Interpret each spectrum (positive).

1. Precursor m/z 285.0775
mz[99.006]=36
mz[100.952]=29
mz[102.067]=41
mz[124.090]=32
mz[131.976]=31
mz[145.066]=30 (C10H9O+)
mz[146.123]=37
mz[155.086]=28 (C12H11+)
mz[168.007]=71
mz[171.042]=24
mz[179.049]=32 (C13H7O+)
mz[199.932]=26
mz[226.121]=23
mz[242.057]=29
mz[269.988]=24
mz[270.054]=100
mz[271.061]=29 (C15H11O5+ (CH2 lost))
mz[285.077]=34 (precursor)
Interpretation: Best ion formula, uncertain: C16H13O5+. (p = 0.61). Elutes at 324 s.

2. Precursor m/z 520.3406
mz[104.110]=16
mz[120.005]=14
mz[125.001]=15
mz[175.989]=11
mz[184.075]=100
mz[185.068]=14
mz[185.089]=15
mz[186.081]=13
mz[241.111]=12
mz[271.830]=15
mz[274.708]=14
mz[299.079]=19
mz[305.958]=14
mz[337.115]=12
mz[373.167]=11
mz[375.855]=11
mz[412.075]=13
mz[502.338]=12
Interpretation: Tentatively the lipid LPC 18:2 (C26H50NO7P, [M+H]+). Elutes at 340 s.

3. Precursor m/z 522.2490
mz[95.088]=15
mz[135.050]=21
mz[138.081]=19
mz[138.124]=20
mz[140.106]=19 (C8H14NO+)
mz[167.137]=18
mz[253.090]=15
mz[267.105]=44
mz[269.081]=100 (C16H13O4+)
mz[269.132]=18 (C21H17+)
mz[270.086]=38
mz[295.096]=84 (C18H15O4+)
mz[296.105]=16
mz[321.871]=17
mz[340.118]=19 (C19H18NO5+)
mz[342.895]=16
mz[434.200]=50 (C26H28NO5+ (C4H8O2 lost))
mz[435.196]=28
Interpretation: Best ion formula, uncertain: C30H36NO7+. (p = 0.88). Elutes at 351 s.

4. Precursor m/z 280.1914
mz[107.088]=18
mz[109.100]=25 (C8H13+)
mz[110.095]=23 (C7H12N+)
mz[119.084]=22 (C9H11+)
mz[136.115]=19
mz[148.119]=19
mz[149.883]=21
mz[150.095]=33
mz[152.103]=17
mz[155.098]=19
mz[161.979]=16
mz[177.076]=15
mz[194.083]=35 (C10H12NO3+ (C6H14 lost))
mz[195.020]=19
mz[195.089]=51
mz[196.095]=13
mz[224.130]=100 (C12H18NO3+ (C4H8 lost))
mz[280.188]=31
Interpretation: Best ion formula, uncertain: C16H26NO3+. (p = 0.88). Elutes at 356 s.

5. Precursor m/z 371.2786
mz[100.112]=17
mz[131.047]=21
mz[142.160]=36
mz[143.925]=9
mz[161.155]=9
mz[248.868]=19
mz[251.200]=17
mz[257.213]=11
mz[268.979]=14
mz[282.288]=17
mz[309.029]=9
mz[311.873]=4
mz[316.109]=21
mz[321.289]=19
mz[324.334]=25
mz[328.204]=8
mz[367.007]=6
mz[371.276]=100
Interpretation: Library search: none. No formula scored well. By mass alone: 161.155 C9H21O2+, 142.160 C9H20N+, 100.112 C6H14N+. Elutes at 376 s.

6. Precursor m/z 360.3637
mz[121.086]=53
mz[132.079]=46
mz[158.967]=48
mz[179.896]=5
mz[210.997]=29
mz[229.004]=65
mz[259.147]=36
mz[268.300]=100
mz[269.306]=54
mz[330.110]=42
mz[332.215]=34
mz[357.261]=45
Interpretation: Tentatively Cetalkonium, CCCCCCCCCCCCCCCC[N+](C)(C)Cc1ccccc1 or a related isomer (C25H46N, [M]+). Some main peaks are unassigned, so the spectrum may be mixed. Elutes at 387 s.

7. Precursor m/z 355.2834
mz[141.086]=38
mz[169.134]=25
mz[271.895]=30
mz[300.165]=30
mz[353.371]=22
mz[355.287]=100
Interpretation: Best ion formula, uncertain: C21H39O4+. Some main peaks are unassigned, so the spectrum may be mixed. Elutes at 408 s.

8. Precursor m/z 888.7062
mz[141.071]=14 (C11H9+)
mz[175.946]=11
mz[180.953]=15
mz[218.930]=11
mz[236.990]=14
mz[357.355]=17 (C26H45+)
mz[371.166]=22 (C25H23O3+)
mz[374.155]=12
mz[374.303]=100
mz[374.991]=11
mz[375.310]=35
mz[377.299]=10
mz[406.750]=14
mz[466.162]=11
mz[523.794]=14
mz[537.398]=27 (C35H53O4+)
mz[538.421]=12
mz[539.402]=14
Interpretation: Best ion formula, uncertain: C57H94NO6+. (p = 0.59). Elutes at 413 s.

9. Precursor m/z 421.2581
mz[104.061]=14
mz[125.060]=22 (C7H9O2+)
mz[126.064]=26
mz[134.967]=25
mz[135.039]=13
mz[153.056]=100 (C8H9O3+)
mz[154.059]=20
mz[171.060]=23
mz[171.141]=14
mz[182.074]=18
mz[189.112]=21 (C9H17O4+)
mz[249.106]=17
mz[268.966]=19
mz[309.137]=17 (C16H21O6+)
mz[359.292]=16
mz[361.237]=33 (C22H33O4+ (C2H4O2 lost))
mz[365.171]=27
mz[371.347]=22
Interpretation: Best ion formula, uncertain: C24H37O6+. (p = 0.59). Elutes at 431 s.

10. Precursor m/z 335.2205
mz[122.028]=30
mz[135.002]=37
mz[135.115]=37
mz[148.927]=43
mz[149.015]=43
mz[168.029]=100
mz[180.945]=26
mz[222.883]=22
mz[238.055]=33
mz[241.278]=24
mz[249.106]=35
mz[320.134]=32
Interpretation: Composition C18H32NaO4+; not identified further. Another ion of the same compound would help confirm this. Some main peaks are unassigned, so the spectrum may be mixed. Elutes at 435 s.

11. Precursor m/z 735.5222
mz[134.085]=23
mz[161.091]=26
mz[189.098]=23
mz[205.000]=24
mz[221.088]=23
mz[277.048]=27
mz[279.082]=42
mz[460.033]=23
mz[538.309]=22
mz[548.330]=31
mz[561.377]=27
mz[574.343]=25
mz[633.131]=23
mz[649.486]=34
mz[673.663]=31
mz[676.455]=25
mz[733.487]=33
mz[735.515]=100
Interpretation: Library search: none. No formula scored well. Precursor loses C3H9N to 676.455. By mass alone: 161.091 C6H13N2O3+. Elutes at 439 s.

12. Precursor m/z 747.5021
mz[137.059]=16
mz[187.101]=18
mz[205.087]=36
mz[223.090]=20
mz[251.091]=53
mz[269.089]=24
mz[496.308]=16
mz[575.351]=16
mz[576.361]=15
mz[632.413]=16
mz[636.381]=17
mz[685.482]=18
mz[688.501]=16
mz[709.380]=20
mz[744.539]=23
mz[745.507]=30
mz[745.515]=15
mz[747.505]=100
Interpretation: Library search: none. No formula scored well. Elutes at 480 s.

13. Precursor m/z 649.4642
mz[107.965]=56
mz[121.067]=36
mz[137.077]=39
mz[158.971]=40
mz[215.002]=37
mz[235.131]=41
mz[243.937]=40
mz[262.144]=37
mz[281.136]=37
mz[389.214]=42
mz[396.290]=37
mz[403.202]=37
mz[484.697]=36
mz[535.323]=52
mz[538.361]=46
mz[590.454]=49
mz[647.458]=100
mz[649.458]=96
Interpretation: Best ion formula, uncertain: C42H64O3P+. The selected precursor is its M+2 isotope peak. Elutes at 485 s.

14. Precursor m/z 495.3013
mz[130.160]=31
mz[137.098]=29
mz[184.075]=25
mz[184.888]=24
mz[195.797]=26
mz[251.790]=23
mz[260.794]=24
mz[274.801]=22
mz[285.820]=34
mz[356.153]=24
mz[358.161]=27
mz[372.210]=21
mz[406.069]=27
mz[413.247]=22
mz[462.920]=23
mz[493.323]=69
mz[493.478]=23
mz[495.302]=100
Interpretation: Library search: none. No formula scored well. By mass alone: 137.098 C9H13O+, 130.160 C8H20N+. Elutes at 488 s.

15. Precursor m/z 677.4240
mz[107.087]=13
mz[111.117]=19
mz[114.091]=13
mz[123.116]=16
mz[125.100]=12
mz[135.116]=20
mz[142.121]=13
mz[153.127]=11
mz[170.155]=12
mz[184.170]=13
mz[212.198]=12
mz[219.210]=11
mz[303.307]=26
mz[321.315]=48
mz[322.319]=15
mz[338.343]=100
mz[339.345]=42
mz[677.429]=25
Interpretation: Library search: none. No formula scored well. By mass alone: 111.117 C8H15+, 107.087 C8H11+. Elutes at 497 s.

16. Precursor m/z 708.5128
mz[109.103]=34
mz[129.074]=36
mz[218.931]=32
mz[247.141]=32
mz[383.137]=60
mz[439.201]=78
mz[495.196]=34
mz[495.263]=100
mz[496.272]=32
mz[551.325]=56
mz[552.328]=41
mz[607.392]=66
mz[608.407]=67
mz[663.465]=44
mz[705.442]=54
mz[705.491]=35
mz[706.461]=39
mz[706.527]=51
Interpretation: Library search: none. Ranked ion formulas (unconfirmed): C37H75NO9P+ 0.10. Elutes at 514 s.

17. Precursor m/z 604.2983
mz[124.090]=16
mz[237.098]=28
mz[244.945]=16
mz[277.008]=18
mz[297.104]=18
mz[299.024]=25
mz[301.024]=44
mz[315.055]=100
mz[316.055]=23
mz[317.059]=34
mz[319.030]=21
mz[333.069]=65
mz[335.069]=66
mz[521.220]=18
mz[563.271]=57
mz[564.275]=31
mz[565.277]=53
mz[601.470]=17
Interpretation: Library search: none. Ranked ion formulas (unconfirmed): C28H46NO13+ 0.11. Elutes at 536 s.

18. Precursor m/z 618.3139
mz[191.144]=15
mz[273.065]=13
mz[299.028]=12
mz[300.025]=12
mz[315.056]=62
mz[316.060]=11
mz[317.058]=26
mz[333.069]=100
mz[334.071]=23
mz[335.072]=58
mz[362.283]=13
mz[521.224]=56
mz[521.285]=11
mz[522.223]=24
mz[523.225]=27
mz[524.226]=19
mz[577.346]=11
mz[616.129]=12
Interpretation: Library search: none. Ranked ion formulas (unconfirmed): C29H48NO13+ 0.11. Elutes at 540 s.

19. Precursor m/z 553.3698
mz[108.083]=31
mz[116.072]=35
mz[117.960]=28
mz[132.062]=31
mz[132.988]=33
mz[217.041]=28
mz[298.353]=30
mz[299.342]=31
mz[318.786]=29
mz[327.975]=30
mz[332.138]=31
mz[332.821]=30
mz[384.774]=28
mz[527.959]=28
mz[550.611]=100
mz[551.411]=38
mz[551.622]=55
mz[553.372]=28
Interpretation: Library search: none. No formula scored well. By mass alone: 116.072 C5H10NO2+, 108.083 C7H10N+. Elutes at 552 s.

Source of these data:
MS platform: maXis
Study design: Spectral library of NIH Natural Product Library compounds, each acquired as a single pure compound at 10 µM in methanol by LC-MS/MS. There is no biological comparison; the runs serve as reference spectra.
Run details: material: natural product library compound MLS001047529; run type: standard; method: Bruker maXis qTOF, positive ESI, C18 reversed phase LC-MS/MS
Study: NIH Natural Products Library
